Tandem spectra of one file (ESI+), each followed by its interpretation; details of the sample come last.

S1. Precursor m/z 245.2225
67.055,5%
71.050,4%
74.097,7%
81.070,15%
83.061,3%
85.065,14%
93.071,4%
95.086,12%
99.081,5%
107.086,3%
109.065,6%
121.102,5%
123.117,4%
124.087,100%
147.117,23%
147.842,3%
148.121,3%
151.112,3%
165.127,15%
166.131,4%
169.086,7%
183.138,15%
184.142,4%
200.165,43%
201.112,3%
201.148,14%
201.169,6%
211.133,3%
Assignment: Precursor loses C2H7N to 200.165. Fragments with one fitting formula: 85.065 C5H9O+. No formula scored well. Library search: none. Eluted at 3.4 min.

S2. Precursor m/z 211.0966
67.055,7% C5H7+
69.071,5% C5H9+
81.071,12% C6H9+
83.050,5% C5H7O+
83.086,4% C6H11+
93.070,7% C7H9+
95.050,11% C6H7O+
95.086,11% C7H11+
105.034,60% C7H5O+
106.037,5%
107.086,13% C8H11+
109.065,4% C7H9O+
109.102,33% C8H13+
110.105,4%
119.086,10% C9H11+
121.101,5% C9H13+
123.081,4% C8H11O+
123.117,4% C9H15+
133.101,11% C10H13+
135.117,31%
137.096,6% C9H13O+
149.060,100% C9H9O2+
149.133,5%
150.063,11%
151.112,4%
151.148,5%
175.148,10%
193.159,8%
Assignment: Tentatively 2-(2-Hydroxyethoxy)ethyl benzoate, O=C(OCCOCCO)c1ccccc1 (C11H14O4, [M+H]+). Likely class: Benzene and substituted derivatives. Eluted at 3.4 min.
Possible structures for C11H14O4 [M+H]+ (probability): 65% 2-(2-Hydroxyethoxy)ethyl benzoate, O=C(OCCOCCO)c1ccccc1; 35% other

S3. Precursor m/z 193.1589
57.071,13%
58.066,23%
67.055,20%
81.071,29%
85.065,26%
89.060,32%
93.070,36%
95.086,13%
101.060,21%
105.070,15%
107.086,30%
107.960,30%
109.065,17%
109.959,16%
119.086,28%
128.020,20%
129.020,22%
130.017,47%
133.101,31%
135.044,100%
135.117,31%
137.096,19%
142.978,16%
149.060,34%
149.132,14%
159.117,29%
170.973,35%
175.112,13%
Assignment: Composition C13H21O+; not identified further. Some main peaks are unassigned, so the spectrum may be mixed. Eluted at 3.5 min.

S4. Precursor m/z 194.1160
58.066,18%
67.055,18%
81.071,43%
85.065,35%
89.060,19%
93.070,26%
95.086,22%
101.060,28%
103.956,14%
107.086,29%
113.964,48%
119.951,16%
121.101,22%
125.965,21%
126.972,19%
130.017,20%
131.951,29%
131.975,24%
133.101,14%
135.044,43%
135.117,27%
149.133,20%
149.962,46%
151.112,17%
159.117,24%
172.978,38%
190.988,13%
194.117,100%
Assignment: Fragments with one fitting formula: 151.112 C10H15O+, 135.117 C10H15+, 133.101 C10H13+, 121.101 C9H13+, 101.060 C5H9O2+, 95.086 C7H11+, 89.060 C4H9O2+, 85.065 C5H9O+, 81.071 C6H9+. No formula scored well. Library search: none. Eluted at 3.5 min.

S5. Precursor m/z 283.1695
67.903,6%
74.097,8%
80.948,18%
81.070,8% C6H9+
89.060,5%
93.070,8% C7H9+
95.086,11% C7H11+
96.954,5%
97.102,5% C7H13+
107.050,100% C7H7O+
108.053,7%
111.913,6%
133.065,12% C9H9O+
159.060,7%
163.112,7% C11H15O+
164.921,13%
164.930,17%
165.091,8% C10H13O2+
183.102,30%
184.105,7%
189.128,10% C13H17O+
193.875,8%
202.936,7%
204.107,6%
283.170,8% C19H23O2+ precursor
Assignment: Likely formula C19H22O2 ([M+H]+, ion C19H23O2+). Eluted at 3.5 min.

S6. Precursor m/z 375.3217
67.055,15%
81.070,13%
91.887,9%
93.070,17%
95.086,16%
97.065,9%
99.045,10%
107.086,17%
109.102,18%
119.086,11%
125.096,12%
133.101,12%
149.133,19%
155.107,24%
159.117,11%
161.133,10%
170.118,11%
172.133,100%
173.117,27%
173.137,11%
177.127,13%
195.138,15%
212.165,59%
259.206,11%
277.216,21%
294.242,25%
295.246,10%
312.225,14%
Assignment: Fragments with one fitting formula: 173.117 C9H17O3+, 172.133 C9H18NO2+, 170.118 C9H16NO2+, 161.133 C12H17+, 155.107 C9H15O2+, 149.133 C11H17+, 133.101 C10H13+, 125.096 C8H13O+, 119.086 C9H11+, 109.102 C8H13+, 107.086 C8H11+, 99.045 C5H7O2+, 97.065 C6H9O+, 95.086 C7H11+, 93.070 C7H9+, 81.070 C6H9+. Tentative formulas, best first: C20H43N2O4+ (69% of fragment height). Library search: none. Eluted at 3.5 min.

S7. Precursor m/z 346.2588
59.050,10% C3H7O+
85.065,15% C5H9O+
93.070,11% C7H9+
99.081,15% C6H11O+
105.070,24% C8H9+
107.086,38% C8H11+
109.101,25% C8H13+
123.081,17% C8H11O+
125.096,19% C8H13O+
127.075,13% C7H11O2+
127.112,45% C8H15O+
133.101,11% C10H13+
135.117,11% C10H15+
151.112,23% C10H15O+
155.107,37% C9H15O2+
165.128,11% C11H17O+
169.122,16% C10H17O2+
172.133,13% C9H18NO2+
175.148,35% C13H19+
189.128,16% C13H17O+
193.159,70%
194.162,14%
211.169,94% C13H23O2+
212.173,19%
275.201,33% C18H27O2+
293.211,44% C18H29O3+
311.221,100%
312.225,27%
Assignment: Likely formula C18H32O5 ([M+NH4]+, ion C18H36NO5+). Eluted at 3.5 min.

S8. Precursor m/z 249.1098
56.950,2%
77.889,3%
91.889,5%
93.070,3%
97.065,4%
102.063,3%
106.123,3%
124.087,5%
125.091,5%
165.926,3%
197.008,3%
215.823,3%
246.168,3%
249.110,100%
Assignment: Best ion formula, uncertain: C12H18NaO4+. A better scan would help confirm this. Eluted at 3.5 min.

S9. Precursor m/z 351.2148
80.948,6%
83.050,4% C5H7O+
83.086,2% C6H11+
90.977,6%
95.086,2% C7H11+
99.044,3% C5H7O2+
107.086,4% C8H11+
108.878,2%
119.085,3% C9H11+
123.081,2% C8H11O+
125.096,4% C8H13O+
127.075,2% C7H11O2+
133.101,3% C10H13+
142.063,3%
149.096,3% C10H13O+
153.091,8% C9H13O2+
161.797,2%
175.111,3%
193.122,3% C12H17O2+
211.133,6% C12H19O3+
215.799,2%
246.751,2%
306.907,3%
317.212,2%
326.010,2%
351.214,100% C18H32NaO5+ precursor
Assignment: Best ion formula, uncertain: C18H32NaO5+. Another ion of the same compound would help confirm this. Eluted at 3.6 min.

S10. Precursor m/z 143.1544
55.055,2%
56.966,3%
58.066,3%
62.930,5%
70.013,7%
72.081,26% C4H10N+
79.019,30%
81.071,2%
84.960,36%
85.077,11% C4H9N2+
86.097,5% C5H12N+
88.024,12%
97.008,3%
98.097,5% C6H12N+
100.113,66% C6H14N+
101.116,3%
102.014,2%
102.971,6%
103.956,7%
113.108,5% C6H13N2+
114.115,100%
115.119,5%
115.123,3%
120.024,17%
120.981,2%
121.966,32%
122.019,6%
143.154,15% C8H19N2+ precursor
Assignment: Likely formula C8H18N2 ([M+H]+, ion C8H19N2+). Eluted at 3.6 min.

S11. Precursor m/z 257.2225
67.055,15% C5H7+
79.055,4%
81.071,25% C6H9+
83.086,6% C6H11+
85.065,6% C5H9O+
91.888,9%
93.070,17% C7H9+
95.086,9% C7H11+
97.065,8% C6H9O+
107.086,7% C8H11+
111.081,7% C7H11O+
113.059,4% C6H9O2+
121.101,9% C9H13+
123.081,4% C8H11O+
133.101,8% C10H13+
135.117,11% C10H15+
149.133,53% C11H17+
150.136,9%
154.969,5%
159.117,26%
177.127,19%
194.154,4% C12H20NO+
195.138,42%
196.142,6%
212.165,100% C12H22NO2+
213.149,8%
213.168,16%
217.081,14%
Assignment: Best ion formula, uncertain: C14H29N2O2+. Another ion of the same compound would help confirm this. Eluted at 3.6 min.

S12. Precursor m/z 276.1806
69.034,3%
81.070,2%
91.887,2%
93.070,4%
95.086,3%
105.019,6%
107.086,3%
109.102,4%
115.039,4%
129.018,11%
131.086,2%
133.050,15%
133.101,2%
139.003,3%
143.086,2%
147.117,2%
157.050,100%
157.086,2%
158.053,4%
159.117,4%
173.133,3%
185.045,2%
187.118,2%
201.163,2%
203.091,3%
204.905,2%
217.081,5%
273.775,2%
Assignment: Best ion formula, uncertain: C13H26NO5+. A better scan would help confirm this. Some main peaks are unassigned, so the spectrum may be mixed. Eluted at 3.6 min.

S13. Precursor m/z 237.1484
83.930,4%
85.029,4%
90.977,6%
91.887,4%
93.070,4% C7H9+
95.050,3%
95.086,9% C7H11+
101.060,5% C5H9O2+
107.086,5% C8H11+
109.065,5% C7H9O+
109.102,8% C8H13+
111.081,5% C7H11O+
119.086,11% C9H11+
121.101,8% C9H13+
123.081,34% C8H11O+
132.988,5%
133.101,4%
135.117,18% C10H15+
137.096,42% C9H13O+
159.117,32% C12H15+
161.096,13% C11H13O+
172.978,9%
177.127,12% C12H17O+
179.107,100% C11H15O2+
180.110,9%
190.988,4%
219.138,3%
237.148,4% C14H21O3+ precursor
Assignment: Likely formula C14H20O3 ([M+H]+, ion C14H21O3+). Eluted at 3.6 min.
Possible structures for C14H20O3 [M+H]+ (probability): 47% CC(=O)C=C(C)C12OOC(C=C1C)CC2(C)C; 12% CC(=O)C=C(C)C12OC1(C)C1OC1CC2(C)C; 10% 4-[5-(4-oxopentan-2-yl)furan-2-yl]pentan-2-one, CC(=O)CC(C)c1ccc(C(C)CC(C)=O)o1; 31% other

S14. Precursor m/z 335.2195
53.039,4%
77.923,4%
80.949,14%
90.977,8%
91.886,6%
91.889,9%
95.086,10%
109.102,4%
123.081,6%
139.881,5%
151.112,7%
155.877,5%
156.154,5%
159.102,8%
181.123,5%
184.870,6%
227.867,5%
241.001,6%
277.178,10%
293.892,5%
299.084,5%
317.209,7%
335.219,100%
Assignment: Best ion formula, uncertain: C18H32NaO4+. A better scan would help confirm this. Eluted at 3.7 min.

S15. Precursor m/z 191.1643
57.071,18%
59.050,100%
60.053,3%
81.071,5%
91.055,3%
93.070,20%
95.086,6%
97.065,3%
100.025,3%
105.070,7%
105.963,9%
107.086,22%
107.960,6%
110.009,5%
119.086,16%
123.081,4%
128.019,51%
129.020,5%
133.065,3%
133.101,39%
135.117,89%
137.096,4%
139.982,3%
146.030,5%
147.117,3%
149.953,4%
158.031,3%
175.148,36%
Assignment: Likely formula C10H22O3 ([M+H]+, ion C10H23O3+). Eluted at 3.7 min.

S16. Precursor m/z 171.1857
59.050,3%
67.055,27% C5H7+
72.045,3%
72.081,12% C4H10N+
81.071,3%
83.086,5% C6H11+
86.097,8% C5H12N+
88.953,4%
89.072,5%
95.086,5%
100.113,100% C6H14N+
101.116,8%
109.102,54%
110.105,3%
111.081,4%
113.108,23% C6H13N2+
119.086,4%
128.144,6% C8H18N+
130.967,10%
137.096,5%
141.139,3%
142.147,85%
143.150,8%
148.977,11%
149.941,3%
150.014,4%
155.107,11%
171.186,16% C10H23N2+ precursor
Assignment: Likely formula C10H22N2 ([M+H]+, ion C10H23N2+). Eluted at 3.7 min.

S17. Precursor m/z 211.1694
67.055,17% C5H7+
69.071,9% C5H9+
71.050,18% C4H7O+
81.071,35% C6H9+
83.086,13% C6H11+
93.070,31% C7H9+
95.086,20% C7H11+
97.065,9% C6H9O+
99.045,55% C5H7O2+
105.034,61%
107.086,29% C8H11+
109.101,7% C8H13+
119.086,21%
121.101,12% C9H13+
123.081,8% C8H11O+
133.101,38% C10H13+
135.117,85% C10H15+
136.120,11%
141.091,15% C8H13O2+
141.139,8%
149.060,100%
149.133,24% C11H17+
150.063,13%
151.112,8% C10H15O+
159.117,11% C12H15+
175.148,36% C13H19+
177.127,8% C12H17O+
195.138,9% C12H19O2+
Assignment: Likely formula C13H22O2 ([M+H]+, ion C13H23O2+). Eluted at 3.7 min.

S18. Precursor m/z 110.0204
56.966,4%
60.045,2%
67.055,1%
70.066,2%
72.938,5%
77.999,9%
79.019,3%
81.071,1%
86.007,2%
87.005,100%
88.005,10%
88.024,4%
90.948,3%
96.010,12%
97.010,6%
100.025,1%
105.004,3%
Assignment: Probably not a sample metabolite as such: magnesium adduct ion, MgC2H4N3O+. A better scan would help confirm this. Eluted at 3.7 min.

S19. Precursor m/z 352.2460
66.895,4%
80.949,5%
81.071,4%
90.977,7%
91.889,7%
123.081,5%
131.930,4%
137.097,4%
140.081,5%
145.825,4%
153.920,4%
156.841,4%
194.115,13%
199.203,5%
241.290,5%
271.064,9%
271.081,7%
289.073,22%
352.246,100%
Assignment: Best ion formula, uncertain: C18H35NNaO4+. Another ion of the same compound would help confirm this. Eluted at 3.7 min.

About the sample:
Organism: Homo sapiens
Mass spectrometer: Q Exactive
Study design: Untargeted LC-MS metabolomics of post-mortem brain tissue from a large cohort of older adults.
Sample metadata: material: brain tissue
Dataset: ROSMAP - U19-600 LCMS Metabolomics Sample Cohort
Keywords: brain
Accession: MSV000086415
